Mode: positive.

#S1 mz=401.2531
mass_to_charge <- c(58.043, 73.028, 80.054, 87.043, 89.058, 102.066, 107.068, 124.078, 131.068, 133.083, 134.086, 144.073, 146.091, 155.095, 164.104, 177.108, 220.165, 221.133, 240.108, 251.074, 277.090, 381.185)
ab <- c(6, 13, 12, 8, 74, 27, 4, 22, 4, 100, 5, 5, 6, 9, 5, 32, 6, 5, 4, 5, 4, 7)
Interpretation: Small ions: 102.066 C3H8N3O+, 73.028 C3H5O2+. Observed at 251 s.

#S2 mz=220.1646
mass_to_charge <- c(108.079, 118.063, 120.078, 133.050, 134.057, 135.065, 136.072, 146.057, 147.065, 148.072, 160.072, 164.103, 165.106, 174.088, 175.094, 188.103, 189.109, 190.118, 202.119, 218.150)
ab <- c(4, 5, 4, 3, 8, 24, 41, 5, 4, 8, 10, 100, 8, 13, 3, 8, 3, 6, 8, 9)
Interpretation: Tentative formulas, best first: C9H22N3O3+, score 0.10. Observed at 251 s.

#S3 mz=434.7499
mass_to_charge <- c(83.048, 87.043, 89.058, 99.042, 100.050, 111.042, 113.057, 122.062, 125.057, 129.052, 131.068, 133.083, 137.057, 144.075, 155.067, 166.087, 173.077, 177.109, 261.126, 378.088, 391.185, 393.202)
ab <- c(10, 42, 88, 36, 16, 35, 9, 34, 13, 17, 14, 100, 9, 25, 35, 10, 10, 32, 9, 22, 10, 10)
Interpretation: Small ions: 166.087 C9H12NO2+, 100.050 C3H6N3O+. Observed at 252 s.

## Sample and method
Source given for the study: food metagenome
Acquired on: maXis
Extract: ethanol
Method: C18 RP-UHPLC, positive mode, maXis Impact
Data set: GFOP - Food - Plate8 normalLQ
Tags: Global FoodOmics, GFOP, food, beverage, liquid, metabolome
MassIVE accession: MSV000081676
